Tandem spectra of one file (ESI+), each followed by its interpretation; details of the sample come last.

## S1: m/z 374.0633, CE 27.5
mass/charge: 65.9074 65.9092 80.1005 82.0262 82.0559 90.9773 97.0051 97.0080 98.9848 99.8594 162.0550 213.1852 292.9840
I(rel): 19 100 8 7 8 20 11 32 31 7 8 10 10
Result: Reads as inorganic or metal-containing ion. The spectrum may be mixed. RT 285 s.

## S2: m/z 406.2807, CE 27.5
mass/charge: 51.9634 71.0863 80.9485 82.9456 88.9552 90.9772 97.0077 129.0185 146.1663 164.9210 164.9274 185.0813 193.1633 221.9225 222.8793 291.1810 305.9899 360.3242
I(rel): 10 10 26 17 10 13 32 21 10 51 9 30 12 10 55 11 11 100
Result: Low-mass fragments fit 146.1663 C7H20N3+, 71.0863 C5H11+. Formula: undetermined. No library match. The spectrum may be mixed. RT 285 s.

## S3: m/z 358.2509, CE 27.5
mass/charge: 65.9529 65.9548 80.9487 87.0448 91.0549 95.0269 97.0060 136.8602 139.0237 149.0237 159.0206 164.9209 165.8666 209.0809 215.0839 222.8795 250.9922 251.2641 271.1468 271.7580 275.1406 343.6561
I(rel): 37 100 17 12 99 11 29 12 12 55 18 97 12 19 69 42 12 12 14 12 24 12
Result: Low-mass fragments fit 91.0549 C7H7+, 87.0448 C4H7O2+. Formula: undetermined. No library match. The spectrum may be mixed. RT 287 s.

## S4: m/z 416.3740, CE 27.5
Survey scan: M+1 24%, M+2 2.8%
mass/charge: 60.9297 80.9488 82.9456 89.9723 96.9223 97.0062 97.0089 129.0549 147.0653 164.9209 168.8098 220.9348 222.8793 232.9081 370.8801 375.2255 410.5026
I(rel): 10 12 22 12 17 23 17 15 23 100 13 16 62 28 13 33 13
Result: Tentative composition C24H50NO4+. A better scan would help confirm this. Much of the strong signal is not assigned to this ion. RT 288 s.

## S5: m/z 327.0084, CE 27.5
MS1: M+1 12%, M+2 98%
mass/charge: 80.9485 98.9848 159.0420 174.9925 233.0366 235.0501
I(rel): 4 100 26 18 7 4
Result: Tentative composition C9H19Cl3O4P+. RT 288 s.

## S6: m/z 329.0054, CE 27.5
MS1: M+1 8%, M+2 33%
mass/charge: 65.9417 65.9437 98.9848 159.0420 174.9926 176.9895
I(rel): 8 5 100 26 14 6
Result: Tentative composition C9H19Cl3O4P+. The selected precursor is its M+2 isotope peak. RT 289 s.

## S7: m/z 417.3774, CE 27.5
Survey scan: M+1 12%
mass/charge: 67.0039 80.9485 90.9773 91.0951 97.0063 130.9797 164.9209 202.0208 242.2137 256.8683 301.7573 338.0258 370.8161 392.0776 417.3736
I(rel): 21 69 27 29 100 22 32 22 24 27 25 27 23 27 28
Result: Tentative composition C24H50NO4+. The selected precursor is its M+1 isotope peak. RT 289 s.

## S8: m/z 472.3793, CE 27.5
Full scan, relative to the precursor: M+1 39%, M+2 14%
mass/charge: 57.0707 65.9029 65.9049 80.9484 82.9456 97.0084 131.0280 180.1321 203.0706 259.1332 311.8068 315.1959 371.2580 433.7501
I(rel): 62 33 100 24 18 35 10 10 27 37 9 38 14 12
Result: Tentative composition C30H50NO3+. Much of the strong signal is not assigned to this ion. RT 289 s.

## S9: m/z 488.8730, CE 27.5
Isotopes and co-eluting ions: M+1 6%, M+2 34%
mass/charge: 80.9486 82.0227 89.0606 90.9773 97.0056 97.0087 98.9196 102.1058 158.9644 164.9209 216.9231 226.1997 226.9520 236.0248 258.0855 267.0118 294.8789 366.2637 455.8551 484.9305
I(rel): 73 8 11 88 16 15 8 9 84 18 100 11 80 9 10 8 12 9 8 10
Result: Reads as inorganic or metal-containing ion. RT 290 s.

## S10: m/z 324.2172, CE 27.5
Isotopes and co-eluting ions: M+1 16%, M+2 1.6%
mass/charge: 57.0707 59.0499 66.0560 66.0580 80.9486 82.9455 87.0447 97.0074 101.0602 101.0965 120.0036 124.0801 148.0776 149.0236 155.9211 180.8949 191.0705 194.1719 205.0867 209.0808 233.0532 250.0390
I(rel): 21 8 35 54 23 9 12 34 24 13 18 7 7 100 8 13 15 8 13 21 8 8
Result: Tentative composition C18H30NO4+. RT 291 s.

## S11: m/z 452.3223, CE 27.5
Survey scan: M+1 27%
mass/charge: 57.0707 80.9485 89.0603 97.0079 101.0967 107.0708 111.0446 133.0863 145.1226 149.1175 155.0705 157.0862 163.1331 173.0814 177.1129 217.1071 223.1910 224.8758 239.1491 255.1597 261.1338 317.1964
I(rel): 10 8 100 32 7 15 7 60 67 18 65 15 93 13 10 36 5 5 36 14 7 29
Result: Likely Bis[2-(2-butoxyethoxy)ethyl] hexandioate, CCCCOCCOCCOC(=O)CCCCC(=O)OCCOCCOCCCC (C22H42O8, [M+NH4]+). RT 294 s.
Fragment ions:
- 239.1491 C10H23O6+
- 217.1071 C10H17O5+
- 177.1129 C8H17O4+
- 173.0814 C8H13O4+
- 163.1331 C8H19O3+
- 157.0862 C8H13O3+
- 155.0705 C8H11O3+
- 149.1175 C7H17O3+
- 145.1226 C8H17O2+
- 133.0863 C6H13O3+
- 111.0446 C6H7O2+
- 107.0708 C4H11O3+
- 101.0967 C6H13O+
- 89.0603 C4H9O2+
- 57.0707 C4H9+
Structure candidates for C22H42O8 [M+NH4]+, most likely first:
- Bis[2-(2-butoxyethoxy)ethyl] hexandioate, CCCCOCCOCCOC(=O)CCCCC(=O)OCCOCCOCCCC: 0.72
- none of these: 0.28

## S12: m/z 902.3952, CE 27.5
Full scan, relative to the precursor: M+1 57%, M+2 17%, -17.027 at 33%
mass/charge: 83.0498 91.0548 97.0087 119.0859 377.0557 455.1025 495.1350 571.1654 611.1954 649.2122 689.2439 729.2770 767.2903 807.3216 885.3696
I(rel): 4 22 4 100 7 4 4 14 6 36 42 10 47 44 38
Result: Tentative composition C53H62NO8P2+. Another ion of the same compound would help confirm this. RT 294 s.
Fragment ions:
- 885.3696 C53H59O8P2+ loss of NH3
- 807.3216 C47H53O8P2+ loss of C6H9N
- 767.2903 C44H49O8P2+
- 729.2770 C41H47O8P2+
- 495.1350 C23H29O8P2+
- 455.1025 C20H25O8P2+
- 377.0557 C14H19O8P2+
- 119.0859 C9H11+
- 91.0548 C7H7+
- 83.0498 C5H7O+

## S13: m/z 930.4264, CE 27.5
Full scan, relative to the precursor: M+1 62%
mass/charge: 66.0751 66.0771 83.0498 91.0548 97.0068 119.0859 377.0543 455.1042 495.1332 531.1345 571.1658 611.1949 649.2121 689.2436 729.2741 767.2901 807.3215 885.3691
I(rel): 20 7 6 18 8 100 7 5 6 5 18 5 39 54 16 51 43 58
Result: Precursor loses C2H7N to 885.3691. Low-mass fragments fit 119.0859 C9H11+, 91.0548 C7H7+, 83.0498 C5H7O+. Formula: undetermined. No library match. RT 294 s.

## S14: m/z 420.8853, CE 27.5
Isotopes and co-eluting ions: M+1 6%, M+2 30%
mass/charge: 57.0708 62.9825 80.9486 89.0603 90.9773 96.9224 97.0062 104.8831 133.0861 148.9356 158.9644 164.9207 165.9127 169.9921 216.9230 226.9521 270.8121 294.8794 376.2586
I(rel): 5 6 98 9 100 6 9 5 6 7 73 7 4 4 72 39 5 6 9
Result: Reads as inorganic or metal-containing ion. RT 294 s.

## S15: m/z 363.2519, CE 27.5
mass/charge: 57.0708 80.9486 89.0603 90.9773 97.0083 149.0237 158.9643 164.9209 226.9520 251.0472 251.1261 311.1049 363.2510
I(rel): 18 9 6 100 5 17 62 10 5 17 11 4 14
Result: Ion formula C20H36NaO4+; adduct and structure open. Much of the strong signal is not assigned to this ion. The spectrum may be mixed. RT 295 s.

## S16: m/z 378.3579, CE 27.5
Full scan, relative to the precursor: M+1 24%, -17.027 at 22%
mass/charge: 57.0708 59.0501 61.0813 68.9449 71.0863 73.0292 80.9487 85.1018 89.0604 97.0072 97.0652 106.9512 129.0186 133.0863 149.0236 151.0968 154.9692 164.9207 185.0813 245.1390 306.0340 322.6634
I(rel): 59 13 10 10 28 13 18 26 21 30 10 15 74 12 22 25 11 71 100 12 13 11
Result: Tentative composition C21H48NO4+. RT 295 s.

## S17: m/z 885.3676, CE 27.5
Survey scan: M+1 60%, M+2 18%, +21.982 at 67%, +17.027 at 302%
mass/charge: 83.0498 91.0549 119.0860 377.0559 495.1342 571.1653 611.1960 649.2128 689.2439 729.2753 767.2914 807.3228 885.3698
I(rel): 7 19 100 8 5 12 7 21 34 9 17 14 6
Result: Tentatively CC(C)(c1ccccc1)c1ccc(OP2(=O)OCC3(CO2)COP(=O)(Oc2ccc(C(C)(C)c4ccccc4)cc2C(C)(C)c2ccccc2)OC3)c(C(C)(C)c2ccccc2)c1 (C53H58O8P2, [M+H]+). RT 296 s.
Fragment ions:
- 885.3698 C53H59O8P2+ (precursor)
- 807.3228 C47H53O8P2+ loss of C6H6
- 767.2914 C44H49O8P2+
- 729.2753 C41H47O8P2+
- 689.2439 C38H43O8P2+
- 649.2128 C35H39O8P2+
- 611.1960 C32H37O8P2+
- 571.1653 C29H33O8P2+
- 495.1342 C23H29O8P2+
- 377.0559 C14H19O8P2+
- 119.0860 C9H11+
- 91.0549 C7H7+
- 83.0498 C5H7O+
Structure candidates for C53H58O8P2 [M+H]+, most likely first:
- CC(C)(c1ccccc1)c1ccc(OP2(=O)OCC3(CO2)COP(=O)(Oc2ccc(C(C)(C)c4ccccc4)cc2C(C)(C)c2ccccc2)OC3)c(C(C)(C)c2ccccc2)c1: 0.56
- none of these: 0.44

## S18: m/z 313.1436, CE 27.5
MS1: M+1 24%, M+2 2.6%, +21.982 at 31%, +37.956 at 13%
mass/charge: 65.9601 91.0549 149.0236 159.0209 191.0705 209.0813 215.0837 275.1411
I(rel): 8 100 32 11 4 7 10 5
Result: Likely Benzyl butyl phthalate, CCCCOC(=O)c1ccccc1C(=O)OCc1ccccc1 or a close isomer (C19H20O4, [M+H]+). Class: Benzene and substituted derivatives. RT 297 s.
Fragment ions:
- 209.0813 C11H13O4+
- 191.0705 C11H11O3+
- 149.0236 C8H5O3+
- 91.0549 C7H7+
Structure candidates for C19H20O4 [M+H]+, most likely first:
- Benzyl butyl phthalate, CCCCOC(=O)c1ccccc1C(=O)OCc1ccccc1: 0.83
- none of these: 0.17

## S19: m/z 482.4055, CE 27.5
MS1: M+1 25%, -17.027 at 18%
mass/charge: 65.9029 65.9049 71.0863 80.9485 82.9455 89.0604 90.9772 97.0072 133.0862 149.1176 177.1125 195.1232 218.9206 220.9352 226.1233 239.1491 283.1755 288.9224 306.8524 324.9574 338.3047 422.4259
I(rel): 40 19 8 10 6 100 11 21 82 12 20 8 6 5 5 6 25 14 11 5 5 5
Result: C25H56NO7+; most likely C25H52O7 as [M+NH4]+. No structure assigned. A better scan would help confirm this. RT 297 s.
Fragment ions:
- 283.1755 C12H27O7+
- 239.1491 C10H23O6+
- 195.1232 C8H19O5+
- 149.1176 C7H17O3+
- 71.0863 C5H11+
Structure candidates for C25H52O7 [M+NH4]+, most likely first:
- CCCCCCCCCCCCCOCCOCCOCCOCCOCCOCCO: 0.27
- CCCCCCCCCCCC(C)OCCOCCOCCOCCOCCOCCO (in silico): 0.04
- none of these: 0.69

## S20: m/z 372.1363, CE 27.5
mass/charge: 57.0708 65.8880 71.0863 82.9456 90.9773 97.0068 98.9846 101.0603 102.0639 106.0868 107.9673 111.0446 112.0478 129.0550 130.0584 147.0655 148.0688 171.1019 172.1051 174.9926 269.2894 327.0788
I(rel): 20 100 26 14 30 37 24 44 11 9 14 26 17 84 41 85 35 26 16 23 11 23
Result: Low-mass fragments fit 129.0550 C6H9O3+, 111.0446 C6H7O2+, 106.0868 C4H12NO2+, 101.0603 C5H9O2+, 71.0863 C5H11+, 57.0708 C4H9+. Formula: undetermined. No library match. The spectrum may be mixed. RT 300 s.

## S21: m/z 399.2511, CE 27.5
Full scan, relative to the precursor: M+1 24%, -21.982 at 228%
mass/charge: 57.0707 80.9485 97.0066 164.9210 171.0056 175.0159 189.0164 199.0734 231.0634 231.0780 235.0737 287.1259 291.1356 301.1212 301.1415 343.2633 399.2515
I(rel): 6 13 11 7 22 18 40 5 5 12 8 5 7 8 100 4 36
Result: C23H36NaO4+; most likely C23H36O4 as [M+Na]+. No structure assigned. Class: Benzene and substituted derivatives. RT 303 s.
Fragment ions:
- 399.2515 C23H36NaO4+ (precursor)
- 301.1415 C16H22NaO4+ loss of C7H14
- 287.1259 C15H20NaO4+
- 231.0634 C11H12NaO4+
- 199.0734 C11H12NaO2+
- 189.0164 C8H6NaO4+
- 57.0707 C4H9+
Structure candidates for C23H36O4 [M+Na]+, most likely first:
- CCCCCCCCOC(=O)c1ccccc1C(=O)OC(C(C)C)C(C)C: 0.06
- CCCCCCCCOC(=O)c1ccccc1C(=O)OC(C)CCC(C)C: 0.05
- 2-O-heptan-4-yl 1-O-octyl benzene-1,2-dicarboxylate, CCCCCCCCOC(=O)c1ccccc1C(=O)OC(CCC)CCC: 0.04
- none of these: 0.85

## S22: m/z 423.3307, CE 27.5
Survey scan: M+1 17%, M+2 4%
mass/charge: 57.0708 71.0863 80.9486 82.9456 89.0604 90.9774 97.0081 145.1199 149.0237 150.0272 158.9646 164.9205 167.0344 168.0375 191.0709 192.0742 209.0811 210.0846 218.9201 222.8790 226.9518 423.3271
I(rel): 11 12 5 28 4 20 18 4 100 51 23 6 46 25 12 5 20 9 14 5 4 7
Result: C25H44NO4+; most likely C25H40O4 as [M+NH4]+. No structure assigned. The selected precursor is its M+1 isotope peak. RT 303 s.

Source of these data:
Source: Homo sapiens
Mass spectrometer: Thermo Q Exactive Orbitrap
Material: Adipocyte spheroids
Strain: TERT-hWA
Extract: hexane phase
Method: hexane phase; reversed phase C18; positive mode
Time: day 12
Treatment: adipogenic differentiation cocktail
Title: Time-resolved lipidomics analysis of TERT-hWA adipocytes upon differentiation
